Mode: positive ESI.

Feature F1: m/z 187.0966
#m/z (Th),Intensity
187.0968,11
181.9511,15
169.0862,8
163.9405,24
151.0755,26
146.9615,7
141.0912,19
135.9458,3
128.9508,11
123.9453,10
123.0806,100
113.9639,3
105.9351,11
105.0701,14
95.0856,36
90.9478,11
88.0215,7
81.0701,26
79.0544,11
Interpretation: Ion C9H15O4+, likely [M+H]+ of C9H14O4; structure open. Retention 4.1 min.
Fragment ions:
  m/z 79.0544 C6H7+
  m/z 81.0701 C6H9+
  m/z 95.0856 C7H11+
  m/z 105.0701 C8H9+
  m/z 123.0806 C8H11O+
  m/z 141.0912 C8H13O2+
  m/z 151.0755 C9H11O2+
  m/z 169.0862 C9H13O3+
  m/z 187.0968 C9H15O4+ precursor

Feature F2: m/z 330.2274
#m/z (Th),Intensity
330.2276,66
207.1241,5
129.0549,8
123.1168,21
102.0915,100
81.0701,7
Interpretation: Ion C17H32NO5+, likely [M+H]+ of C17H31NO5; structure open. Likely class: Fatty Acyls. Retention 4.2 min.
Fragment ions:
  m/z 81.0701 C6H9+
  m/z 102.0915 C5H12NO+
  m/z 123.1168 C9H15+
  m/z 129.0549 C6H9O3+
  m/z 330.2276 C17H32NO5+ precursor
Possible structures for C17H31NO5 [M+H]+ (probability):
  CCOC(=O)CCC(=O)OC1CC(C)(C)N(CCO)C(C)(C)C1 (in silico) 0.20
  CCOC(=O)CCC(=O)OC(C)N1C(C)(C)CC(O)CC1(C)C 0.03
  not listed 0.77

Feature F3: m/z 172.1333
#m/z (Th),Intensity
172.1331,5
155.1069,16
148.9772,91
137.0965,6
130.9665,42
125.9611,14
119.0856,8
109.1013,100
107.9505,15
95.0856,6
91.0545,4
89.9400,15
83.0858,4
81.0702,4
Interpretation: Ion C9H18NO2+, likely [M+NH4]+ of C9H14O2; structure open. Some main peaks are unassigned, so the spectrum may be mixed. Retention 4.3 min.

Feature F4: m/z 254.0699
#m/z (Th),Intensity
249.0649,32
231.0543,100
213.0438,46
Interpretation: Reads as metal adduct ion. Retention 4.4 min.

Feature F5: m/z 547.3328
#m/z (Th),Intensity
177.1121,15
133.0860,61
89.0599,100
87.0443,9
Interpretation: [M+H]+ of C24H50O13, probably dodecaethylene glycol, OCCOCCOCCOCCOCCOCCOCCOCCOCCOCCOCCOCCO. Likely class: Organooxygen compounds. Retention 4.5 min.
Fragment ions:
  m/z 87.0443 C4H7O2+
  m/z 89.0599 C4H9O2+
  m/z 133.0860 C6H13O3+
  m/z 177.1121 C8H17O4+
Possible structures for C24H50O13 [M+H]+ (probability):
  dodecaethylene glycol, OCCOCCOCCOCCOCCOCCOCCOCCOCCOCCOCCOCCO 0.84
  not listed 0.16

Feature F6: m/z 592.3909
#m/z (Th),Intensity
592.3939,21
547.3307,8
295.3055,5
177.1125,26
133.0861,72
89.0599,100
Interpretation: Ion C26H58NO13+, likely [M+NH4]+ of C26H54O13; structure open. Likely class: Organooxygen compounds. Retention 4.5 min.
Fragment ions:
  m/z 89.0599 C4H9O2+
  m/z 133.0861 C6H13O3+
  m/z 177.1125 C8H17O4+
  m/z 592.3939 C26H58NO13+ precursor
Possible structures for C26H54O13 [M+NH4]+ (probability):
  CCOCCOCCOCCOCCOCCOCCOCCOCCOCCOCCOCCOCCO 0.43
  OCCOCCOCCOCCOCCOCCCCOCCOCCOCCOCCOCCOCCO 0.05
  not listed 0.52

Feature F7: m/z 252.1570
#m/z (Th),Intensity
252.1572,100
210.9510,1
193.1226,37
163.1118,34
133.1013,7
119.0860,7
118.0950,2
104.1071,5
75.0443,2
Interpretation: Tentatively Icaridin, CCC(C)OC(=O)N1CCCCC1CCO (C12H23NO3, [M+Na]+). Another ion of the same compound would help confirm this. Retention 4.5 min.
Fragment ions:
  m/z 75.0443 C3H7O2+
  m/z 104.1071 C5H14NO+
  m/z 119.0860 C9H11+
  m/z 133.1013 C10H13+
  m/z 163.1118 C11H15O+
  m/z 193.1226 C12H17O2+
  m/z 252.1572 C12H23NNaO3+ precursor

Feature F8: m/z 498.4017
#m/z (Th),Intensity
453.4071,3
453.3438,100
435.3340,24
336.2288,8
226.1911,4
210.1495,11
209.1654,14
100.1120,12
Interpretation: Neutral losses: C2H7N to 453.3438. By mass alone: 100.1120 C6H14N+. Retention 4.7 min.

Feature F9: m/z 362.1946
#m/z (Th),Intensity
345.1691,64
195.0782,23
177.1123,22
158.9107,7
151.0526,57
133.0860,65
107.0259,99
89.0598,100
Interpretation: Tentatively OCCOCCOCCOCCOCCOCCOCCCl (C14H29ClO7, [M+NH4]+). Retention 4.8 min.
Fragment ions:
  m/z 89.0598 C4H9O2+
  m/z 107.0259 C4H8ClO+
  m/z 133.0860 C6H13O3+
  m/z 151.0526 C6H12ClO2+
  m/z 177.1123 C8H17O4+
  m/z 195.0782 C8H16ClO3+
  m/z 345.1691 C14H30ClO7+
Possible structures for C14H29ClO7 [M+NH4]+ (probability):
  OCCOCCOCCOCCOCCOCCOCCCl 0.63
  not listed 0.37

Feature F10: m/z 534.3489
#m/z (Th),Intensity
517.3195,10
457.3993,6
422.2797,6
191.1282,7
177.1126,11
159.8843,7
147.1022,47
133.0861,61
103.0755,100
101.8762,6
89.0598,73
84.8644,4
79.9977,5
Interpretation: [M+NH4]+ of C23H48O12, probably COCCOCCOCCOCCOCCOCCOCCOCCOCCOCCOCCO. Likely class: Organooxygen compounds. Retention 4.8 min.
Fragment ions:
  m/z 89.0598 C4H9O2+
  m/z 103.0755 C5H11O2+
  m/z 133.0861 C6H13O3+
  m/z 147.1022 C7H15O3+
  m/z 177.1126 C8H17O4+
  m/z 191.1282 C9H19O4+
Possible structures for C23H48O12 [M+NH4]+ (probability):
  COCCOCCOCCOCCOCCOCCOCCOCCOCCOCCOCCO 0.76
  not listed 0.24

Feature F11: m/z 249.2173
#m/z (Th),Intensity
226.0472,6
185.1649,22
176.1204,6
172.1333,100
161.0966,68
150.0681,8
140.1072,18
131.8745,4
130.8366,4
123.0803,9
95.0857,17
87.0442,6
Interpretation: Not annotated. Retention 4.9 min.

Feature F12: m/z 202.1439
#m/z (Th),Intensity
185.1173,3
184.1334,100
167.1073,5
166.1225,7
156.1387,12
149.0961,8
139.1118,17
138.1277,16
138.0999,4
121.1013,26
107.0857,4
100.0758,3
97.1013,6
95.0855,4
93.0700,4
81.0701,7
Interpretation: Tentatively 10-amino-10-oxodecanoic acid, NC(=O)CCCCCCCCC(=O)O (C10H19NO3, [M+H]+). Retention 5.0 min.
Fragment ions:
  m/z 81.0701 C6H9+
  m/z 93.0700 C7H9+
  m/z 97.1013 C7H13+
  m/z 107.0857 C8H11+
  m/z 121.1013 C9H13+
  m/z 138.1277 C9H16N+
  m/z 139.1118 C9H15O+
  m/z 149.0961 C10H13O+
  m/z 156.1387 C9H18NO+
  m/z 166.1225 C10H16NO+
  m/z 167.1073 C10H15O2+
  m/z 184.1334 C10H18NO2+
Possible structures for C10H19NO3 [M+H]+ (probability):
  10-amino-10-oxodecanoic acid, NC(=O)CCCCCCCCC(=O)O 0.62
  8-amino-3,6-dimethyl-8-oxooctanoic acid, CC(CCC(C)CC(=O)O)CC(N)=O 0.08
  not listed 0.30

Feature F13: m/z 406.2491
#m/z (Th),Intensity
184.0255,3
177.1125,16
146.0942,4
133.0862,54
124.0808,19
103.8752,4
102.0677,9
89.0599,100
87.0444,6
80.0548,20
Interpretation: By mass alone: 133.0862 C6H13O3+, 89.0599 C4H9O2+, 87.0444 C4H7O2+. Retention 5.2 min.

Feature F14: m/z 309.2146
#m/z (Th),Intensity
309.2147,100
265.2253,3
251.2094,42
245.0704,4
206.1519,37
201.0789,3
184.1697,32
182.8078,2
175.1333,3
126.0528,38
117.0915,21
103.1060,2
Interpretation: Tentatively carboxymethyl-dimethyl-[3-(octanoylamino)propyl]azanium, CCCCCCCC(=O)NCCC[N+](C)(C)CC(=O)[O-] (C15H30N2O3, [M+Na]+). Likely class: Carboxylic acids and derivatives. Retention 5.5 min.
Fragment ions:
  m/z 117.0915 C6H13O2+
  m/z 126.0528 C4H9NNaO2+
  m/z 175.1333 C9H19O3+
  m/z 184.1697 C11H22NO+
  m/z 206.1519 C11H21NNaO+
  m/z 251.2094 C13H28N2NaO+
  m/z 265.2253 C14H30N2NaO+
  m/z 309.2147 C15H30N2NaO3+ precursor
Possible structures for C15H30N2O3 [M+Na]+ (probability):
  carboxymethyl-dimethyl-[3-(octanoylamino)propyl]azanium, CCCCCCCC(=O)NCCC[N+](C)(C)CC(=O)[O-] 0.70
  not listed 0.30

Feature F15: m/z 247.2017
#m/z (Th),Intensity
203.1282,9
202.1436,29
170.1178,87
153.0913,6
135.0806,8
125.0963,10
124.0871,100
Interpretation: Best ion formula, uncertain: C12H27N2O3+. Retention 5.6 min.
Fragment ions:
  m/z 125.0963 C8H13O+
  m/z 135.0806 C9H11O+
  m/z 170.1178 C9H16NO2+
  m/z 202.1436 C10H20NO3+

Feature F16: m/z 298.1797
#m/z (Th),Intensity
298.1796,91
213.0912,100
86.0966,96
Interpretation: Ion C19H24NO2+, likely [M+H]+ of C19H23NO2; structure open. Retention 5.6 min.
Fragment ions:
  m/z 86.0966 C5H12N+
  m/z 213.0912 C14H13O2+
  m/z 298.1796 C19H24NO2+ precursor

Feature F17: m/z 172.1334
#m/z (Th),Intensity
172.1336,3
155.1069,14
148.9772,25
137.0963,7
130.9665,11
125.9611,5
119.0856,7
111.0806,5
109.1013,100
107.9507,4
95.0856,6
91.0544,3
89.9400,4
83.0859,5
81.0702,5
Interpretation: Ion C9H18NO2+, likely [M+NH4]+ of C9H14O2; structure open. Retention 5.8 min.
Fragment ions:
  m/z 81.0702 C6H9+
  m/z 83.0859 C6H11+
  m/z 95.0856 C7H11+
  m/z 109.1013 C8H13+
  m/z 111.0806 C7H11O+
  m/z 119.0856 C9H11+
  m/z 137.0963 C9H13O+
  m/z 155.1069 C9H15O2+
  m/z 172.1336 C9H18NO2+ precursor

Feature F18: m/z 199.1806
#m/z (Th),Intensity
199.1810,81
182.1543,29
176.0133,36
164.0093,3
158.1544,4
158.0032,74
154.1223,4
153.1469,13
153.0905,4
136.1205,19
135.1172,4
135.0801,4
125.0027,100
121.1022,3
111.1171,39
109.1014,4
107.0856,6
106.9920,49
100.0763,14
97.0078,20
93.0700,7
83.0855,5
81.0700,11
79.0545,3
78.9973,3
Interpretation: Best ion formula, uncertain: C11H23N2O+. The call may need more than this one scan. Some main peaks are unassigned, so the spectrum may be mixed. Retention 5.9 min.

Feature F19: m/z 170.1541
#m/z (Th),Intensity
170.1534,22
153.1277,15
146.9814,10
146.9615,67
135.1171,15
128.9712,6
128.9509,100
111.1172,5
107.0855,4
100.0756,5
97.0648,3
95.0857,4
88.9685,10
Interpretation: Best ion formula, uncertain: C10H20NO+. Some main peaks are unassigned, so the spectrum may be mixed. Retention 5.9 min.

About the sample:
Acquired on: Q-Exactive
Method: Q-Exactive LC-MS/MS
Run type: blank
Project: DOM Scripps Pier - 02162016
Repository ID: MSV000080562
